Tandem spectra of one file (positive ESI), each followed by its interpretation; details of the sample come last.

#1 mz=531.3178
MAIN PEAKS (>10%)	222.1122 [C12H16NO3+], 223.1157, 293.1855 [C16H25N2O3+], 294.1890, 531.3168 [precursor]
OTHER PEAKS (<10%)	165.0551 [C9H9O3+]
Assignment: [M+H]+ of C28H42N4O6, probably Kukoamine A, O=C(CCc1ccc(O)c(O)c1)NCCCNCCCCNCCCNC(=O)CCc1ccc(O)c(O)c1. Elutes at 1.8 min.
Possible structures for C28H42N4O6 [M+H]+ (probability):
- 0.80 Kukoamine A, O=C(CCc1ccc(O)c(O)c1)NCCCNCCCCNCCCNC(=O)CCc1ccc(O)c(O)c1
- 0.14 Kukoamine B, NCCCN(CCCCNCCCNC(=O)CCc1ccc(O)c(O)c1)C(=O)CCc1ccc(O)c(O)c1
- 0.06 not listed

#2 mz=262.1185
MAIN PEAKS (>10%)	112.1128, 123.0449 [C7H7O2+], 131.0482 [C9H7O+], 146.0599 [C9H8NO+], 165.0555, 170.0602 [C11H8NO+ (C2H8N2O2 lost)], 188.0703 [C11H10NO2+ (C2H6N2O lost)], 222.1097
OTHER PEAKS (<10%)	84.0802 [C5H10N+], 118.0652 [C8H8N+], 120.0783, 129.1383, 130.0608 [C4H8N3O2+], 132.0817, 137.0566, 144.0830, 154.0756, 159.0908 [C10H11N2+]
Assignment: C13H16N3O3+; most likely C13H15N3O3 as [M+H]+. No structure assigned. Elutes at 1.6 min.
Possible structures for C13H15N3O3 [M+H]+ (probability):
- 0.48 Glycyl-tryptophan, NCC(=O)NC(Cc1c[nH]c2ccccc12)C(=O)O
- 0.52 not listed

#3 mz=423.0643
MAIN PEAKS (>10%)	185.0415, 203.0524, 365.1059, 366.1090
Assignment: Tentative formulas, best first: C14H21ClNaO11+ (79% of fragment height). Elutes at 0.3 min.

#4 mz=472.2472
MAIN PEAKS (>10%)	163.0376 [C7H5N3O2+•], 221.0830 [C15H11NO+•], 222.1118 [C12H16NO3+], 223.1159, 234.1141 [C16H14N2+•], 293.1858 [C16H25N2O3+], 310.2123 [C16H28N3O3+], 472.2444 [precursor]
OTHER PEAKS (<10%)	123.0446 [C7H7O2+], 165.0545 [C9H9O3+], 211.1413, 229.1559, 235.1127 [C17H15O+], 308.2209 [C18H30NO3+], 311.2150, 470.2729
Assignment: [M+H]+ of C25H33N3O6; best candidate, uncertain: O=C(C=Cc1ccc(O)c(O)c1)NCCCCNCCCNC(=O)CCc1ccc(O)c(O)c1. Elutes at 3.4 min.
Possible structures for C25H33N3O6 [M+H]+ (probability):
- 0.59 O=C(C=Cc1ccc(O)c(O)c1)NCCCCNCCCNC(=O)CCc1ccc(O)c(O)c1
- 0.41 not listed

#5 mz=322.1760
MAIN PEAKS (>10%)	72.0818, 86.0978, 120.0812 [C8H10N+], 129.1024 [C6H13N2O+], 166.0854 [C9H12NO2+]
OTHER PEAKS (<10%)	73.0855, 93.0714, 121.0869, 124.1107, 130.1020, 143.1188, 175.1243, 222.1120 [C12H16NO3+]
Assignment: Tentative composition C16H24N3O4+. The call may need more than this one scan. Elutes at 3.3 min.

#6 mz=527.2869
MAIN PEAKS (>10%)	163.0387 [C9H7O3+], 220.0969 [C12H14NO3+], 221.0999, 291.1709 [C16H23N2O3+], 292.1730, 527.2872 [precursor]
OTHER PEAKS (<10%)	129.1372, 164.0417, 222.1101, 293.1842 [C16H25N2O3+]
Assignment: [M+H]+ of C28H38N4O6; best candidate, uncertain: O=C(C=Cc1ccc(O)c(O)c1)NCCCNCCCCNCCCNC(=O)C=Cc1ccc(O)c(O)c1. Elutes at 3.0 min.
Possible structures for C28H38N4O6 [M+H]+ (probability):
- 0.64 O=C(C=Cc1ccc(O)c(O)c1)NCCCNCCCCNCCCNC(=O)C=Cc1ccc(O)c(O)c1
- 0.04 NCCCNCCCCN(CCCNC(=O)C=Cc1ccc(O)c(O)c1)C(=O)C=Cc1ccc(O)c(O)c1
- 0.04 NCCCN(CCCCN(CCCN)C(=O)C=Cc1ccc(O)c(O)c1)C(=O)C=Cc1ccc(O)c(O)c1
- 0.28 not listed

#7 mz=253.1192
MAIN PEAKS (>10%)	98.0614, 110.0714, 117.0329 [C8H5O+], 119.0499 [C8H7O+], 120.0816 [C8H10N+], 123.0435 [C7H7O2+], 125.0695, 135.0429 [C8H7O2+], 136.0752 [C8H10NO+], 145.0273 [C9H5O2+], 163.0383 [C9H7O3+ (C3H10N2O lost)], 165.0544 [C9H9O3+ (C3H8N2O lost)], 167.1185 [C9H15N2O+ (C3H2O3 lost)], 195.1127 [C10H15N2O2+ (C2H2O2 lost)], 196.1137, 236.1290
OTHER PEAKS (<10%)	82.0653 [C5H8N+], 85.0287 [C4H5O2+], 91.0542 [C7H7+], 107.0491 [C7H7O+], 118.0650 [C8H8N+], 129.1015 [C6H13N2O+], 134.0604 [C8H8NO+], 136.0488, 137.0788, 141.1030 [C7H13N2O+], 147.0420, 164.0391, 164.0726, 166.0577, 168.1227, 175.0858 [C10H11N2O+ (C2H6O3 lost)], 192.1050, 195.0800, 209.1645, 251.1375
Assignment: C12H17N2O4+; most likely C12H16N2O4 as [M+H]+. No structure assigned. A better scan would help confirm this. Elutes at 0.5 min.

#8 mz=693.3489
MAIN PEAKS (>10%)	220.0968 [C12H14NO3+], 222.1127 [C12H16NO3+], 293.1857 [C16H25N2O3+], 294.1884, 531.3177 [C28H43N4O6+], 693.3511 [precursor]
OTHER PEAKS (<10%)	107.0503, 163.0395 [C9H7O3+ caffeoyl acylium], 223.1143, 291.1736 [C21H23O+], 293.1396, 455.2218 [C30H31O4+], 457.2395, 474.2653 [C30H36NO4+], 486.2572, 513.3075, 514.2978, 529.3025 [C28H41N4O6+], 532.3227, 691.3310
Assignment: [M+H]+ of C37H48N4O9, probably O=C(C=Cc1ccc(O)c(O)c1)NCCCN(CCCCNCCCNC(=O)CCc1ccc(O)c(O)c1)C(=O)CCc1ccc(O)c(O)c1. Elutes at 3.8 min.
Possible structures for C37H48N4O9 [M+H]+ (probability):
- 0.73 O=C(C=Cc1ccc(O)c(O)c1)NCCCN(CCCCNCCCNC(=O)CCc1ccc(O)c(O)c1)C(=O)CCc1ccc(O)c(O)c1
- 0.27 not listed

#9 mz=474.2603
MAIN PEAKS (>10%)	165.0546 [C9H9O3+], 222.1123 [C12H16NO3+], 223.1156, 474.2602 [precursor]
OTHER PEAKS (<10%)	123.0439 [C7H7O2+], 236.1284 [C13H18NO3+], 293.1858 [C16H25N2O3+]
Assignment: [M+H]+ of C25H35N3O6, probably Di-dihydrocaffeoyl spermidine, O=C(CCc1ccc(O)c(O)c1)NCCCCNCCCNC(=O)CCc1ccc(O)c(O)c1. Elutes at 3.2 min.
Possible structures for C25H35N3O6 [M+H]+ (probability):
- 0.80 Di-dihydrocaffeoyl spermidine, O=C(CCc1ccc(O)c(O)c1)NCCCCNCCCNC(=O)CCc1ccc(O)c(O)c1
- 0.06 NCCCCN(CCCNC(=O)CCc1ccc(O)c(O)c1)C(=O)CCc1ccc(O)c(O)c1
- 0.03 NCCCNCCCCN(C(=O)CCc1ccc(O)c(O)c1)C(=O)CCc1ccc(O)c(O)c1
- 0.03 NCCCN(CCCCNC(=O)CCc1ccc(O)c(O)c1)C(=O)CCc1ccc(O)c(O)c1
- 0.08 not listed

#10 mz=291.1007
MAIN PEAKS (>10%)	84.0450 [C4H6NO+], 99.0269 [C5H7S+], 130.0509, 145.0312 [C6H9O2S+], 162.0598
OTHER PEAKS (<10%)	116.0539, 120.0840 [C5H14NS+], 136.0748 [C8H10NO+], 146.0356, 166.0853 [C9H12NO2+]
Assignment: [M+H]+ of C11H18N2O5S; best candidate, uncertain: CC=CSCC(NC(=O)CCC(N)C(=O)O)C(=O)O. Elutes at 1.0 min.
Possible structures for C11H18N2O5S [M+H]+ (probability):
- 0.63 CC=CSCC(NC(=O)CCC(N)C(=O)O)C(=O)O
- 0.37 not listed

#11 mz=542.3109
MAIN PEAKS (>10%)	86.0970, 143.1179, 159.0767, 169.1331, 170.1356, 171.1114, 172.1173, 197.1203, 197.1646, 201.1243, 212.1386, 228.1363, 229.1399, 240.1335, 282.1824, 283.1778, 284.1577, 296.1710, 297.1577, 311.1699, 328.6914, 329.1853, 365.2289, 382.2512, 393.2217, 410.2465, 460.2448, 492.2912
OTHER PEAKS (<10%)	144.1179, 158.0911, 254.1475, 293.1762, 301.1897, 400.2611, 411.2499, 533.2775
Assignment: Low-mass fragments fit 143.1179 C7H15N2O+, 86.0970 C5H12N+. Elutes at 3.6 min.

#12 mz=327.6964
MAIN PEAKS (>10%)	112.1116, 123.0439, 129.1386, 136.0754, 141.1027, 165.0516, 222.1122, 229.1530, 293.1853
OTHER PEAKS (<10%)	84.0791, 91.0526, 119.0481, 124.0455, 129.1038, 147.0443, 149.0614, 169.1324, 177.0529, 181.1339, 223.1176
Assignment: Low-mass fragments fit 112.1116 C7H14N+. Elutes at 3.1 min.

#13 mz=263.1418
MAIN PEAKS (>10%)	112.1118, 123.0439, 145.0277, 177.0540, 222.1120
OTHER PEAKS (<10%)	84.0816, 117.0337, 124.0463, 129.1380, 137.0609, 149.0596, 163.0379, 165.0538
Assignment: Low-mass fragments fit 129.1380 C7H17N2+, 112.1118 C7H14N+. Elutes at 1.9 min.

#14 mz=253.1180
MAIN PEAKS (>10%)	120.0802 [C8H10N+], 135.0433 [C8H7O2+], 145.0297, 163.0387 [C9H7O3+ (C3H10N2O lost)], 195.0676
OTHER PEAKS (<10%)	103.0541 [C8H7+], 107.0499 [C7H7O+], 117.0334 [C8H5O+], 131.0492 [C9H7O+], 144.0796 [C10H10N+], 151.0438, 164.0408, 166.0878, 191.1169 [C11H15N2O+ (CH2O3 lost)]
Assignment: Likely Ser-phe, NC(CO)C(=O)NC(Cc1ccccc1)C(=O)O or a close isomer (C12H16N2O4, [M+H]+). Likely class: Carboxylic acids and derivatives. Elutes at 0.9 min.
Possible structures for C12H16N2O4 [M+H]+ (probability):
- 0.44 Ser-phe, NC(CO)C(=O)NC(Cc1ccccc1)C(=O)O
- 0.56 not listed

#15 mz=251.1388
MAIN PEAKS (>10%)	120.0811 [C8H10N+], 135.0441 [C8H7O2+], 145.0280, 163.0390 [C9H7O3+ caffeoyl acylium]
OTHER PEAKS (<10%)	89.0384 [C7H5+], 117.0330 [C8H5O+], 164.0426, 166.0884
Assignment: [M+H]+ of C13H18N2O3, probably Caffeoyl putrescin, NCCCCNC(=O)C=Cc1ccc(O)c(O)c1. Likely class: Cinnamic acids and derivatives. Elutes at 0.8 min.
Possible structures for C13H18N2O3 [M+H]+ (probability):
- 0.87 Caffeoyl putrescin, NCCCCNC(=O)C=Cc1ccc(O)c(O)c1
- 0.13 not listed

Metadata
Source given for the study: food metagenome
Mass spectrometer: maXis
Preparation in this study: Standard ethanol extraction of food; C18 reversed-phase UHPLC, Bruker maXis Impact, positive polarity LC-MS/MS.
Material: White_potato_chips_regular_cut
Extract: ethanol
Method: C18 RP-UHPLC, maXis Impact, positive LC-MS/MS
Data set: GFOP - Food - Plate13 complex
MassIVE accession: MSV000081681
